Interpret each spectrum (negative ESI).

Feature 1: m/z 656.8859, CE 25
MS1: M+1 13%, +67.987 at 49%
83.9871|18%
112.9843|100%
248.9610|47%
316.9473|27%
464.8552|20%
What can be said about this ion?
Likely inorganic or metal-containing ion. RT = 16.2 min

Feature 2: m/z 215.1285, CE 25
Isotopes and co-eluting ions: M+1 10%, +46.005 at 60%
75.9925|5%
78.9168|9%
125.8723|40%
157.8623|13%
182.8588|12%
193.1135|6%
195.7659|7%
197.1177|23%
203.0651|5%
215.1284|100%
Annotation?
Ion formula probably C11H19O4-. A better scan would help confirm this. RT = 16.2 min

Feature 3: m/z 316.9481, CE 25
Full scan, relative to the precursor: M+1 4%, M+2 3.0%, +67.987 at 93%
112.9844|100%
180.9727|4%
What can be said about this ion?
Likely inorganic or metal-containing ion. RT = 16.2 min

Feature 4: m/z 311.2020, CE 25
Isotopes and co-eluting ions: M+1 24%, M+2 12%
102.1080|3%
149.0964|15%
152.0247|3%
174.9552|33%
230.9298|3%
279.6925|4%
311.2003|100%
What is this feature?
Ion formula probably C21H27O2-. RT = 16.2 min

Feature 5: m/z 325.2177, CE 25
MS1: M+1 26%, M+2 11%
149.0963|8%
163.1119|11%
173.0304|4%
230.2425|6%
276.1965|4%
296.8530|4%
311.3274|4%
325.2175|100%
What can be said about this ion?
Ion formula probably C22H29O2-. A better scan would help confirm this. RT = 16.2 min

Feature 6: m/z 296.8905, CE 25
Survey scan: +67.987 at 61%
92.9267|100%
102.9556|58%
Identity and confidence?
Probably not a sample metabolite as such: salt cluster ion, C3H3O6Cl2Na4-. A better scan would help confirm this. RT = 16.2 min

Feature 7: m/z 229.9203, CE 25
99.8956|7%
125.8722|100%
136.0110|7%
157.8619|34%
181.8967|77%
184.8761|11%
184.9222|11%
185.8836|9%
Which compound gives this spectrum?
Likely inorganic or metal-containing ion. RT = 16.2 min

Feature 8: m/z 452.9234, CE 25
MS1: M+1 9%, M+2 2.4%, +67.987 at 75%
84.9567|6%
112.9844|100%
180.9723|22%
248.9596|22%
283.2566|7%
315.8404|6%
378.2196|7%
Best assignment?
Likely inorganic or metal-containing ion. RT = 16.2 min

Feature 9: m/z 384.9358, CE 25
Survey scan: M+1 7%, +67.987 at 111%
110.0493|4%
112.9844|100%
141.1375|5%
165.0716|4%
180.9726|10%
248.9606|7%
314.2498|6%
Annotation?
Probably not a sample metabolite as such: salt cluster ion, C6O6F9Na2-. RT = 16.2 min

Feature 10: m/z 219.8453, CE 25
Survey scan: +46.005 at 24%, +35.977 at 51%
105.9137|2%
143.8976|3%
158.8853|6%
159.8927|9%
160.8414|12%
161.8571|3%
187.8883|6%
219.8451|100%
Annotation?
Likely inorganic or metal-containing ion. RT = 16.2 min

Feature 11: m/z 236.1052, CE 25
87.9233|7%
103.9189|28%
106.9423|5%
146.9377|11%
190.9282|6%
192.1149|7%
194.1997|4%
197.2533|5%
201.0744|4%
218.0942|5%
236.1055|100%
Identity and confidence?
Likely inorganic or metal-containing ion. The spectrum may be mixed. RT = 16.2 min

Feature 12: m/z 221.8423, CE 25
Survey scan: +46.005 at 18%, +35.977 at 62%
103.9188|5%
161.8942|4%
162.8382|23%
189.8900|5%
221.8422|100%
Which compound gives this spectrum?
Likely inorganic or metal-containing ion. RT = 16.2 min

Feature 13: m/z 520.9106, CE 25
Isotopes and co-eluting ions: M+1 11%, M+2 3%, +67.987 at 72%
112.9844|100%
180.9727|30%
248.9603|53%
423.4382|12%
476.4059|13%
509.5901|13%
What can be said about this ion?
Likely inorganic or metal-containing ion. RT = 16.2 min

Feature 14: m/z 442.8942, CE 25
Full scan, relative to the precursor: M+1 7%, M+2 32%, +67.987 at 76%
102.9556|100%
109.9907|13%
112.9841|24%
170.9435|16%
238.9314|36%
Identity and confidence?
Likely inorganic or metal-containing ion. RT = 16.3 min

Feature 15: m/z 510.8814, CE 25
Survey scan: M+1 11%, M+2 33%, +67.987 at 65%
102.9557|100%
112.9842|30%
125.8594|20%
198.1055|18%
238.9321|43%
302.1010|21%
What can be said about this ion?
Likely inorganic or metal-containing ion. RT = 16.3 min

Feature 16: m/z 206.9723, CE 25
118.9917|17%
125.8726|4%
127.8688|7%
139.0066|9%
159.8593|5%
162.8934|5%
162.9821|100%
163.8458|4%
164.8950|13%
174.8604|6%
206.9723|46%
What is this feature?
Likely inorganic or metal-containing ion. RT = 16.3 min

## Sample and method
MS platform: Thermo Q Exactive Orbitrap
Preparation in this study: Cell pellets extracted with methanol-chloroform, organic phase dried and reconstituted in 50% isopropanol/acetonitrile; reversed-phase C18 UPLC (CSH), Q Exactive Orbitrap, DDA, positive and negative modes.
Run details: method: negative ion mode; run type: pooled QC; chromatography: Reversed phase; ACQUITY UPLC CSH C18 (150 x 2.1mm,1.7um); material: Renal cancer cells (RCC4); sample source: Renal cancer cells (RCC4) Factor Value[Ion
Dataset: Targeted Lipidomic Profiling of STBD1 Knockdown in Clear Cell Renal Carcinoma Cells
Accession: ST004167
